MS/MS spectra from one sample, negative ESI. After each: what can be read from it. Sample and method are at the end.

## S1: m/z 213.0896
strong (>30%): 66.0099 115.0955 166.0607 171.0676 [C9H7N4- (CH2N2 lost)] 180.2092
-> Tentative composition C10H9N6-. Eluted at 12 s. Collision energy 77.
Possible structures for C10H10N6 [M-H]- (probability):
  0.28 Cc1ccc2nc(N)nc-2c2[nH]c(N)nc12
  0.72 none of these

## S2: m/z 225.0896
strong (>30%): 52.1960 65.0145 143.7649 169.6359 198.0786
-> Likely formula C11H10N6 ([M-H]-, ion C11H9N6-). Much of the strong signal is not assigned to this ion. Eluted at 12 s. Collision energy 77.

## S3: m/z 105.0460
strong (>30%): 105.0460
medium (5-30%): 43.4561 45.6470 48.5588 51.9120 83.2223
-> The ion is C6H5N2-. This scan alone may not settle the call. Eluted at 12 s. Collision energy 77.

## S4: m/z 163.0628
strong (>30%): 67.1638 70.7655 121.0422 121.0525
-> The ion is C7H7N4O-. This scan alone may not settle the call. Much of the strong signal is not assigned to this ion. Eluted at 12 s. Collision energy 77.

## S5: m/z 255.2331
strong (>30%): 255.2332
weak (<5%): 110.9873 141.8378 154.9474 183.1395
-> The ion is C16H31O2-. Eluted at 13 s. Collision energy 77.

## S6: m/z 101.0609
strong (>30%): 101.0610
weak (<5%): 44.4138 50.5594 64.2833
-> Tentative composition C5H9O2-. This scan alone may not settle the call. Eluted at 13 s. Collision energy 77.

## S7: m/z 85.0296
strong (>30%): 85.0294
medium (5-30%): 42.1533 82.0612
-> Tentative composition C4H5O2-. This scan alone may not settle the call. Eluted at 14 s. Collision energy 77.

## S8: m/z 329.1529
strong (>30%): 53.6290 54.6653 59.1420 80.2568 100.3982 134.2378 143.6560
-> Tentative composition C17H26ClO4-. This scan alone may not settle the call. Much of the strong signal is not assigned to this ion. Eluted at 14 s. Collision energy 77.

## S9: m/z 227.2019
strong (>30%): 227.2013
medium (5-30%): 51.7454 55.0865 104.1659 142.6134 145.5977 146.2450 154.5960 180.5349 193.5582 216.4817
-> Tentative composition C14H27O2-. This scan alone may not settle the call. Much of the strong signal is not assigned to this ion. Eluted at 14 s. Collision energy 77.

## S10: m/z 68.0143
strong (>30%): 50.0037 [C3N- (H2O lost)] 68.0143 [C3H2NO- precursor]
weak (<5%): 49.0387 51.6117 65.9985
-> Likely formula C3H3NO ([M-H]-, ion C3H2NO-). Eluted at 15 s. Collision energy 77.

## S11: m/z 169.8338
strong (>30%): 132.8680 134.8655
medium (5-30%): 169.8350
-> Reads as inorganic or metal-containing ion. This scan alone may not settle the call. Eluted at 16 s. Collision energy 77.

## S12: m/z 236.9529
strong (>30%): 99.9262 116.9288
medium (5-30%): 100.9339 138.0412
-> Reads as inorganic or metal-containing ion. This scan alone may not settle the call. Eluted at 16 s. Collision energy 77.

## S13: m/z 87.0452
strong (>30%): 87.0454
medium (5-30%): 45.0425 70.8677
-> Tentative composition C4H7O2-. This scan alone may not settle the call. Eluted at 16 s. Collision energy 77.

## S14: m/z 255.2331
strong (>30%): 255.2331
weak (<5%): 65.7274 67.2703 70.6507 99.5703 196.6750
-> The ion is C16H31O2-. This scan alone may not settle the call. Eluted at 17 s. Collision energy 77.

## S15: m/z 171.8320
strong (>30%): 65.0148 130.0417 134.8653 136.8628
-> Reads as inorganic or metal-containing ion. This scan alone may not settle the call. The spectrum may be mixed. Eluted at 17 s. Collision energy 77.

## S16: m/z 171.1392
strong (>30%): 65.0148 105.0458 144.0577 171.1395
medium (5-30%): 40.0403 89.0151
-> Likely formula C10H20O2 ([M-H]-, ion C10H19O2-). The spectrum may be mixed. Eluted at 17 s. Collision energy 77.

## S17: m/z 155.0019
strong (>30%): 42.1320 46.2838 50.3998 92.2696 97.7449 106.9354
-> Tentative composition C3H7O5S-. This scan alone may not settle the call. Eluted at 17 s. Collision energy 77.

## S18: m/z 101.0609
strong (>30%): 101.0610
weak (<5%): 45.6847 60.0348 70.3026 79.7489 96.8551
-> The ion is C5H9O2-. This scan alone may not settle the call. Eluted at 17 s. Collision energy 77.

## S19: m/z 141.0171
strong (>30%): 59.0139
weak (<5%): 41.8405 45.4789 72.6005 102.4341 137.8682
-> Likely salt cluster ion: C4H6O4Na-. This scan alone may not settle the call. Eluted at 17 s. Collision energy 77.

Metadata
Organism: Escherichia coli
MS platform: Thermo Orbitrap Exploris 240
Sample: time: 4 h; treatment: untreated growth control; strain: clinical isolate; material: bacterial cell pellet
Title: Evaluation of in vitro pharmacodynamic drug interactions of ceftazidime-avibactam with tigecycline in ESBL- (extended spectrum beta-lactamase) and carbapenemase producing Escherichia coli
